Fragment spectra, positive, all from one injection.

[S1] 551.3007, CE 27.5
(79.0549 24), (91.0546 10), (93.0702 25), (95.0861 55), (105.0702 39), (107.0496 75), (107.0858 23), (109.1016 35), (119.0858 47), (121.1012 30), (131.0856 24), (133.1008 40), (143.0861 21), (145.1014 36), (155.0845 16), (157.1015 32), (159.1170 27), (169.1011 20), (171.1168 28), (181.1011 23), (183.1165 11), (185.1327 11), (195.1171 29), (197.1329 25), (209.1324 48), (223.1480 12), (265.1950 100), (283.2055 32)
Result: C33H43O7+; most likely C33H42O7 as [M+H]+. No structure assigned. Estimated probability 0.80.
Peak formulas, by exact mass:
- 283.2055 C20H27O+
- 265.1950 C20H25+
- 223.1480 C17H19+
- 209.1324 C16H17+
- 197.1329 C15H17+
- 195.1171 C15H15+
- 185.1327 C14H17+
- 183.1165 C14H15+
- 181.1011 C14H13+
- 171.1168 C13H15+
- 169.1011 C13H13+
- 159.1170 C12H15+
- 157.1015 C12H13+
- 145.1014 C11H13+
- 143.0861 C11H11+
- 133.1008 C10H13+
- 131.0856 C10H11+
- 121.1012 C9H13+
- 119.0858 C9H11+
- 109.1016 C8H13+
- 107.0858 C8H11+
- 107.0496 C7H7O+
- 105.0702 C8H9+
- 95.0861 C7H11+
- 93.0702 C7H9+
- 91.0546 C7H7+
- 79.0549 C6H7+

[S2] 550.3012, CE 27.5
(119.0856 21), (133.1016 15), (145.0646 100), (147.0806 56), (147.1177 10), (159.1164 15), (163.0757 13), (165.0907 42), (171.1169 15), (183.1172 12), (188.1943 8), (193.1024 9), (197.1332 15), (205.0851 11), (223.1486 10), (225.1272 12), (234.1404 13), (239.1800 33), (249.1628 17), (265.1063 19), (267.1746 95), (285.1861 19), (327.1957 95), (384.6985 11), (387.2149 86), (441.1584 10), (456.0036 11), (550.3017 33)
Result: Tentative composition C29H44NO9+. Estimated probability 0.58.
Peak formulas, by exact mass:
- 550.3017 C29H44NO9+ (precursor)
- 327.1957 C21H27O3+
- 285.1861 C19H25O2+
- 267.1746 C19H23O+
- 265.1063 C14H17O5+
- 239.1800 C18H23+
- 234.1404 C18H18+•
- 225.1272 C16H17O+
- 223.1486 C17H19+
- 197.1332 C15H17+
- 183.1172 C14H15+
- 171.1169 C13H15+
- 165.0907 C10H13O2+
- 163.0757 C10H11O2+
- 159.1164 C12H15+
- 147.1177 C11H15+
- 147.0806 C10H11O+
- 145.0646 C10H9O+
- 133.1016 C10H13+
- 119.0856 C9H11+

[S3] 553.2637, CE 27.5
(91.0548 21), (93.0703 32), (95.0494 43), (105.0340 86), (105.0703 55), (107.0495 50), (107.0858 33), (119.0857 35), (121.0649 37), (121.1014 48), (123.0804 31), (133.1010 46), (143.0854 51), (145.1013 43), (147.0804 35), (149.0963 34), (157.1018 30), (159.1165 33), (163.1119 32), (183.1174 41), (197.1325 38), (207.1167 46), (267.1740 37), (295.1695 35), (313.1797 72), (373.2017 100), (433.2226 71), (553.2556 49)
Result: Tentative composition C28H41O11+. Estimated probability 0.62.
Peak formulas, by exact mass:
- 433.2226 C24H33O7+
- 373.2017 C22H29O5+
- 313.1797 C20H25O3+
- 295.1695 C20H23O2+
- 267.1740 C19H23O+
- 207.1167 C16H15+
- 197.1325 C15H17+
- 183.1174 C14H15+
- 163.1119 C11H15O+
- 159.1165 C12H15+
- 157.1018 C12H13+
- 149.0963 C10H13O+
- 147.0804 C10H11O+
- 145.1013 C11H13+
- 143.0854 C11H11+
- 133.1010 C10H13+
- 123.0804 C8H11O+
- 121.1014 C9H13+
- 121.0649 C8H9O+
- 119.0857 C9H11+
- 107.0858 C8H11+
- 107.0495 C7H7O+
- 105.0703 C8H9+
- 105.0340 C7H5O+
- 95.0494 C6H7O+
- 93.0703 C7H9+
- 91.0548 C7H7+

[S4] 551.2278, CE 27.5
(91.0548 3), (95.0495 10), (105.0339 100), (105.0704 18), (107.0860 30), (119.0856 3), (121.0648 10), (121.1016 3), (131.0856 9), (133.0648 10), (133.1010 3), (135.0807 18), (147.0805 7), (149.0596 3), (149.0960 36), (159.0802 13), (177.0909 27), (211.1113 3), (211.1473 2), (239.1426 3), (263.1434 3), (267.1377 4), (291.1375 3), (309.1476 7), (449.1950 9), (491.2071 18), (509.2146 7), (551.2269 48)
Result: Tentative composition C31H35O9+. Estimated probability 0.87.
Peak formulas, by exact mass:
- 551.2269 C31H35O9+ (precursor)
- 491.2071 C29H31O7+ (loss of C2H4O2)
- 449.1950 C27H29O6+
- 177.0909 C11H13O2+
- 159.0802 C11H11O+
- 149.0960 C10H13O+
- 147.0805 C10H11O+
- 135.0807 C9H11O+
- 133.0648 C9H9O+
- 131.0856 C10H11+
- 121.0648 C8H9O+
- 107.0860 C8H11+
- 105.0704 C8H9+
- 105.0339 C7H5O+
- 95.0495 C6H7O+
Ranked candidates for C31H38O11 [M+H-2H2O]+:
- Baccatin III, CC(=O)OC1C(=O)C2(C)C(O)CC3OCC3(OC(C)=O)C2C(OC(=O)c2ccccc2)C2(O)CC(O)C(C)=C1C2(C)C: 30%
- something else: 70%

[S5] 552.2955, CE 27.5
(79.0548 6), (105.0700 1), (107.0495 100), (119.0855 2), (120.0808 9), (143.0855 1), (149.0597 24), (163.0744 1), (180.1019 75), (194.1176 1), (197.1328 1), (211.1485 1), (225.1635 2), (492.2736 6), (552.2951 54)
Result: Tentative formulas, best first: C32H42NO7+ (91% of fragment height). Assuming C32H42NO7+: assigned ions: 492.2736 C30H38NO5+, 180.1019 C10H14NO2+, 149.0597 C9H9O2+, 120.0808 C8H10N+, 107.0495 C7H7O+, 79.0548 C6H7+. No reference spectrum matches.

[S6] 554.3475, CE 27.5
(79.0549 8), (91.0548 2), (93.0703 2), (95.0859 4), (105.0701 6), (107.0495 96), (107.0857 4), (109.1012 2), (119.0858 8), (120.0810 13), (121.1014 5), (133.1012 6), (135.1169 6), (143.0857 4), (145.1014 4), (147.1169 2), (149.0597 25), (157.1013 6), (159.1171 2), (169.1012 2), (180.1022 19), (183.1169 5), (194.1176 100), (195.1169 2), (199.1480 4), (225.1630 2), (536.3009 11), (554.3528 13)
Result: Tentative composition C33H48NO6+. Estimated probability 0.51.
Peak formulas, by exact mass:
- 554.3528 C33H48NO6+ (precursor)
- 199.1480 C15H19+
- 194.1176 C11H16NO2+
- 183.1169 C14H15+
- 180.1022 C10H14NO2+
- 157.1013 C12H13+
- 149.0597 C9H9O2+
- 145.1014 C11H13+
- 143.0857 C11H11+
- 135.1169 C10H15+
- 133.1012 C10H13+
- 121.1014 C9H13+
- 120.0810 C8H10N+
- 119.0858 C9H11+
- 107.0857 C8H11+
- 107.0495 C7H7O+
- 105.0701 C8H9+
- 79.0549 C6H7+

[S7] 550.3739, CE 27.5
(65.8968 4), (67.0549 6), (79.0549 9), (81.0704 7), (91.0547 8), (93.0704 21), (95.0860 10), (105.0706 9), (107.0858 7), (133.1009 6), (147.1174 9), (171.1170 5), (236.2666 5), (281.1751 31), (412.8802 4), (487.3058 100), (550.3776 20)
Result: Tentative composition C31H52NO7+. Estimated probability 0.71.
Peak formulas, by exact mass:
- 550.3776 C31H52NO7+ (precursor)
- 487.3058 C29H43O6+ (loss of C2H9NO)
- 281.1751 C16H25O4+
- 171.1170 C13H15+
- 147.1174 C11H15+
- 133.1009 C10H13+
- 107.0858 C8H11+
- 105.0706 C8H9+
- 95.0860 C7H11+
- 93.0704 C7H9+
- 91.0547 C7H7+
- 81.0704 C6H9+
- 79.0549 C6H7+
- 67.0549 C5H7+

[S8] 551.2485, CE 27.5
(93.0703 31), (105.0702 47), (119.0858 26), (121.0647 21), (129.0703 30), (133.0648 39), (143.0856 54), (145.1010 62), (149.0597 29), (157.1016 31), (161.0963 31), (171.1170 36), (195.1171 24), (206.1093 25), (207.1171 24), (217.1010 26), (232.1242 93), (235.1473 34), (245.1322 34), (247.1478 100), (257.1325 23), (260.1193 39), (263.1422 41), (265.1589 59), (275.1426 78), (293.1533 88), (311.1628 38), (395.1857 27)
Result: C28H39O11+; most likely C28H38O11 as [M+H]+. No structure assigned. Estimated probability 0.73.
Peak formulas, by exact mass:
- 293.1533 C20H21O2+
- 275.1426 C20H19O+
- 265.1589 C19H21O+
- 260.1193 C19H16O+•
- 257.1325 C20H17+
- 247.1478 C19H19+
- 245.1322 C19H17+
- 232.1242 C18H16+•
- 217.1010 C17H13+
- 207.1171 C16H15+
- 206.1093 C16H14+•
- 195.1171 C15H15+
- 171.1170 C13H15+
- 161.0963 C11H13O+
- 157.1016 C12H13+
- 149.0597 C9H9O2+
- 145.1010 C11H13+
- 143.0856 C11H11+
- 133.0648 C9H9O+
- 129.0703 C10H9+
- 121.0647 C8H9O+
- 119.0858 C9H11+
- 105.0702 C8H9+
- 93.0703 C7H9+

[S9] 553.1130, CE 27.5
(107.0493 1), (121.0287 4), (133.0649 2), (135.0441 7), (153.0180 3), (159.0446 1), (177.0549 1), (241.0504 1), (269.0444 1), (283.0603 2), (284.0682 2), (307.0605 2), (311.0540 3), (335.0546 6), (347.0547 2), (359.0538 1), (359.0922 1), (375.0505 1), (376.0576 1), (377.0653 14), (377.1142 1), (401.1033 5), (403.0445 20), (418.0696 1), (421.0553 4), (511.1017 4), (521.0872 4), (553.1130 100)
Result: [M+H]+ of C31H20O10; a weak lead is Podocarpusflavone A, COc1ccc(-c2cc(=O)c3c(O)cc(O)c(-c4cc(-c5cc(=O)c6c(O)cc(O)cc6o5)ccc4O)c3o2)cc1 or something close to it. Class: Flavonoids. Estimated probability 0.51.
Peak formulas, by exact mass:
- 553.1130 C31H21O10+ (precursor)
- 521.0872 C30H17O9+ (loss of CH4O)
- 511.1017 C29H19O9+ (loss of C2H2O)
- 421.0553 C22H13O9+
- 401.1033 C24H17O6+
- 377.0653 C21H13O7+
- 375.0505 C21H11O7+
- 359.0922 C22H15O5+
- 347.0547 C20H11O6+
- 335.0546 C19H11O6+
- 307.0605 C18H11O5+
- 284.0682 C16H12O5+•
- 283.0603 C16H11O5+
- 269.0444 C15H9O5+
- 153.0180 C7H5O4+
- 135.0441 C8H7O2+
- 133.0649 C9H9O+
- 121.0287 C7H5O2+
Ranked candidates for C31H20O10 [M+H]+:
- Podocarpusflavone A, COc1ccc(-c2cc(=O)c3c(O)cc(O)c(-c4cc(-c5cc(=O)c6c(O)cc(O)cc6o5)ccc4O)c3o2)cc1: 13%
- something else: 87%

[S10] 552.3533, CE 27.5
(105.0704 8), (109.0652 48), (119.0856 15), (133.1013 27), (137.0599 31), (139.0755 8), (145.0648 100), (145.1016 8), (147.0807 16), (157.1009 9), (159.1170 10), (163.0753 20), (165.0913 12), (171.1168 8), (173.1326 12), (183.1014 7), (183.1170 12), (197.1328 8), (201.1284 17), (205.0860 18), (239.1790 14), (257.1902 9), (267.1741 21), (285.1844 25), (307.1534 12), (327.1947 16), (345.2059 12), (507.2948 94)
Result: Tentative composition C30H50NO8+. Estimated probability 0.86.
Peak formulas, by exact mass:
- 507.2948 C28H43O8+ (loss of C2H7N)
- 345.2059 C21H29O4+
- 307.1534 C17H23O5+
- 285.1844 C19H25O2+
- 267.1741 C19H23O+
- 257.1902 C18H25O+
- 239.1790 C18H23+
- 205.0860 C12H13O3+
- 201.1284 C14H17O+
- 197.1328 C15H17+
- 183.1170 C14H15+
- 183.1014 C10H15O3+
- 173.1326 C13H17+
- 171.1168 C13H15+
- 165.0913 C10H13O2+
- 163.0753 C10H11O2+
- 159.1170 C12H15+
- 157.1009 C12H13+
- 147.0807 C10H11O+
- 145.1016 C11H13+
- 145.0648 C10H9O+
- 139.0755 C8H11O2+
- 137.0599 C8H9O2+
- 133.1013 C10H13+
- 119.0856 C9H11+
- 109.0652 C7H9O+
- 105.0704 C8H9+

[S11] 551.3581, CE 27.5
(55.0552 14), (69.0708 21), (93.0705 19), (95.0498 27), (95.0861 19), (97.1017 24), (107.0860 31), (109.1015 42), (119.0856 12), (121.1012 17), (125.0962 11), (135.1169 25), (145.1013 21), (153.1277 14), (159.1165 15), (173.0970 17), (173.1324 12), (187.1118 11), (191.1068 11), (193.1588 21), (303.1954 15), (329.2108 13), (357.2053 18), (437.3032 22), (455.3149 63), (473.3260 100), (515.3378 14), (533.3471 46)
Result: C31H51O8+; most likely C31H50O8 as [M+H]+. No structure assigned. Class: Steroids and steroid derivatives. Estimated probability 0.82.
Peak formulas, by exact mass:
- 533.3471 C31H49O7+ (loss of H2O)
- 515.3378 C31H47O6+ (loss of 2 H2O)
- 473.3260 C29H45O5+ (loss of C2H6O3)
- 455.3149 C29H43O4+ (loss of C2H8O4)
- 329.2108 C21H29O3+
- 303.1954 C19H27O3+
- 193.1588 C13H21O+
- 191.1068 C12H15O2+
- 187.1118 C13H15O+
- 173.1324 C13H17+
- 173.0970 C12H13O+
- 159.1165 C12H15+
- 153.1277 C10H17O+
- 145.1013 C11H13+
- 135.1169 C10H15+
- 125.0962 C8H13O+
- 121.1012 C9H13+
- 119.0856 C9H11+
- 109.1015 C8H13+
- 107.0860 C8H11+
- 97.1017 C7H13+
- 95.0861 C7H11+
- 95.0498 C6H7O+
- 93.0705 C7H9+
- 69.0708 C5H9+
- 55.0552 C4H7+

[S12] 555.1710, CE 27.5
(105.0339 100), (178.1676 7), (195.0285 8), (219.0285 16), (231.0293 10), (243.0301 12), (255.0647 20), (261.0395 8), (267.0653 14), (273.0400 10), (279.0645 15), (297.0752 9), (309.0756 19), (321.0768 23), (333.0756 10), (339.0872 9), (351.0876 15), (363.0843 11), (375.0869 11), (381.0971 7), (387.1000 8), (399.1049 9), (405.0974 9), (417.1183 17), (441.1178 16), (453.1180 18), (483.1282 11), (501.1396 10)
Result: [M+H]+ of C25H30O14; a weak lead is O=C(c1ccccc1)c1c(O)c(C2OC(CO)C(O)C(O)C2O)c(O)c(C2OC(CO)C(O)C(O)C2O)c1O or something close to it. Class: Organooxygen compounds. Estimated probability 0.52.
Peak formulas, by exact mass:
- 501.1396 C25H25O11+ (loss of 3 H2O)
- 483.1282 C25H23O10+ (loss of H8O4)
- 453.1180 C24H21O9+
- 441.1178 C23H21O9+
- 417.1183 C21H21O9+
- 405.0974 C23H17O7+
- 375.0869 C22H15O6+
- 297.0752 C17H13O5+
- 279.0645 C17H11O4+
- 273.0400 C14H9O6+
- 267.0653 C16H11O4+
- 261.0395 C13H9O6+
- 255.0647 C15H11O4+
- 231.0293 C12H7O5+
- 219.0285 C11H7O5+
- 195.0285 C9H7O5+
- 105.0339 C7H5O+
Ranked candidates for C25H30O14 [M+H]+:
- O=C(c1ccccc1)c1c(O)c(C2OC(CO)C(O)C(O)C2O)c(O)c(C2OC(CO)C(O)C(O)C2O)c1O: 35%
- something else: 65%

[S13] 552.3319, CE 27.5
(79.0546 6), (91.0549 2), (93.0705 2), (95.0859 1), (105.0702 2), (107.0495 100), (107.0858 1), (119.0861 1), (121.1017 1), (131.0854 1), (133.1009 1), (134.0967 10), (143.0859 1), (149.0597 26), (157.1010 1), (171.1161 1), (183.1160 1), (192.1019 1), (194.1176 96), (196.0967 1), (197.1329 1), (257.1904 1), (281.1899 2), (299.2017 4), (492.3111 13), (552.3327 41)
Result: Neutral losses: C2H4O2 to 492.3111. Tentative formulas, best first: C33H46NO6+ (95% of fragment height). Assuming C33H46NO6+: peaks explained: 492.3111 C31H42NO4+, 194.1176 C11H16NO2+, 149.0597 C9H9O2+, 134.0967 C9H12N+, 107.0495 C7H7O+, 79.0546 C6H7+. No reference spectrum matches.

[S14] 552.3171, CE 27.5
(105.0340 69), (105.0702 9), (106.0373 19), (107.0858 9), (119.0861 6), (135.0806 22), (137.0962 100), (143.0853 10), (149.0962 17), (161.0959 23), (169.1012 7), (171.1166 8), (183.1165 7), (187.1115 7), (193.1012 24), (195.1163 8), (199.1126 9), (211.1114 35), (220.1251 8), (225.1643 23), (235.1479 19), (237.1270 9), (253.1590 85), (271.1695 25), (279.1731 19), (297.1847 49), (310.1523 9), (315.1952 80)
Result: Low-mass fragments fit 171.1166 C13H15+, 169.1012 C13H13+, 161.0959 C11H13O+, 149.0962 C10H13O+, 143.0853 C11H11+, 137.0962 C9H13O+, 135.0806 C9H11O+, 119.0861 C9H11+, 107.0858 C8H11+, 105.0702 C8H9+. No formula scored well. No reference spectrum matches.

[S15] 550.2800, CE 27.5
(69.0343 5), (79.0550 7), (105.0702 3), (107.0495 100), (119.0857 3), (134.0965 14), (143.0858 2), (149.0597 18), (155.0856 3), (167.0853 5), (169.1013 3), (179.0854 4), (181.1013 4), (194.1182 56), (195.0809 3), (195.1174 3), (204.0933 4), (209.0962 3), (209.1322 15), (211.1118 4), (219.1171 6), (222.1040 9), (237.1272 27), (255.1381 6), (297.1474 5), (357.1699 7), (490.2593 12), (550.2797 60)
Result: Tentative composition C32H40NO7+. Estimated probability 0.52.
Peak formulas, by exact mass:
- 550.2797 C32H40NO7+ (precursor)
- 490.2593 C30H36NO5+ (loss of C2H4O2)
- 357.1699 C21H25O5+
- 255.1381 C17H19O2+
- 237.1272 C17H17O+
- 219.1171 C17H15+
- 211.1118 C15H15O+
- 209.1322 C16H17+
- 194.1182 C11H16NO2+
- 181.1013 C14H13+
- 179.0854 C14H11+
- 167.0853 C13H11+
- 149.0597 C9H9O2+
- 134.0965 C9H12N+
- 107.0495 C7H7O+
- 79.0550 C6H7+
- 69.0343 C4H5O+

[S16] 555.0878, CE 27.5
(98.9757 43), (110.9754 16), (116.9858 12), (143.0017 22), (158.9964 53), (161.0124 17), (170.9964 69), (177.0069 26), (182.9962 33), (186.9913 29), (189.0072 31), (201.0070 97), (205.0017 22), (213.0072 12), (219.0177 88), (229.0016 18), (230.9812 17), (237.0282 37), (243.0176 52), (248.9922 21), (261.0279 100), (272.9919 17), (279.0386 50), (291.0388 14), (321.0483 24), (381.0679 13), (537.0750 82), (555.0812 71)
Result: Neutral losses: C12H20O10 to 230.9812. Tentative formulas, best first: C15H26N4NaO13P2+ (96% of fragment height). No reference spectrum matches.

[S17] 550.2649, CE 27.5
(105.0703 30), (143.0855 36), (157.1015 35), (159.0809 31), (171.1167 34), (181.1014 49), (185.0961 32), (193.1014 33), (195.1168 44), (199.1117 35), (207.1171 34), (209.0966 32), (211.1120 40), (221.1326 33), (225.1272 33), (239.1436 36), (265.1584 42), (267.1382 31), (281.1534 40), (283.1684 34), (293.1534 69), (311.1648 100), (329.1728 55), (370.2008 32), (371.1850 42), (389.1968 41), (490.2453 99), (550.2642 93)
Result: Tentative composition C28H40NO10+. Estimated probability 0.84.
Peak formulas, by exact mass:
- 550.2642 C28H40NO10+ (precursor)
- 490.2453 C26H36NO8+ (loss of C2H4O2)
- 389.1968 C22H29O6+
- 371.1850 C22H27O5+
- 370.2008 C22H28NO4+
- 311.1648 C20H23O3+
- 293.1534 C20H21O2+
- 281.1534 C19H21O2+
- 267.1382 C18H19O2+
- 265.1584 C19H21O+
- 239.1436 C17H19O+
- 225.1272 C16H17O+
- 221.1326 C17H17+
- 211.1120 C15H15O+
- 209.0966 C15H13O+
- 207.1171 C16H15+
- 199.1117 C14H15O+
- 195.1168 C15H15+
- 193.1014 C15H13+
- 185.0961 C13H13O+
- 181.1014 C14H13+
- 171.1167 C13H15+
- 159.0809 C11H11O+
- 157.1015 C12H13+
- 143.0855 C11H11+
- 105.0703 C8H9+

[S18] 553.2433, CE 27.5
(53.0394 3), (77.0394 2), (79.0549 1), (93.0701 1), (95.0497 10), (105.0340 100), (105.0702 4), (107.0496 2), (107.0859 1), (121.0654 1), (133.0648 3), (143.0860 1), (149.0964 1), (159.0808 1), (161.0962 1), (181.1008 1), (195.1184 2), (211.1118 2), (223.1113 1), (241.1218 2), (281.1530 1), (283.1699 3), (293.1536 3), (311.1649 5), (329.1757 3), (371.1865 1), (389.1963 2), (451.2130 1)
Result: Tentative composition C31H37O9+. Estimated probability 0.86.
Peak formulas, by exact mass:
- 311.1649 C20H23O3+
- 105.0702 C8H9+
- 105.0340 C7H5O+
- 95.0497 C6H7O+

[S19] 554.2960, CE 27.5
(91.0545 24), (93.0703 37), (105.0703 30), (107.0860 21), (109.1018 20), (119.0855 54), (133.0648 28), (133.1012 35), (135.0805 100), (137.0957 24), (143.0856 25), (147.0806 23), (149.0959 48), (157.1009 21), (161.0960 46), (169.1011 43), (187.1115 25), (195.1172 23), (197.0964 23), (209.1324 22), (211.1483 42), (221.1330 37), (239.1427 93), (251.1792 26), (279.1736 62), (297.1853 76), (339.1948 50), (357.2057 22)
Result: Tentative composition C28H44NO10+. Estimated probability 0.84.
Peak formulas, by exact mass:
- 357.2057 C22H29O4+
- 297.1853 C20H25O2+
- 279.1736 C20H23O+
- 251.1792 C19H23+
- 239.1427 C17H19O+
- 221.1330 C17H17+
- 211.1483 C16H19+
- 209.1324 C16H17+
- 197.0964 C14H13O+
- 195.1172 C15H15+
- 187.1115 C13H15O+
- 169.1011 C13H13+
- 161.0960 C11H13O+
- 157.1009 C12H13+
- 149.0959 C10H13O+
- 147.0806 C10H11O+
- 143.0856 C11H11+
- 137.0957 C9H13O+
- 135.0805 C9H11O+
- 133.1012 C10H13+
- 133.0648 C9H9O+
- 119.0855 C9H11+
- 109.1018 C8H13+
- 107.0860 C8H11+
- 105.0703 C8H9+
- 93.0703 C7H9+
- 91.0545 C7H7+

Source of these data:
Organism listed for the study: Taxus wallichiana var. chinensis
Acquired on: Q Exactive
Data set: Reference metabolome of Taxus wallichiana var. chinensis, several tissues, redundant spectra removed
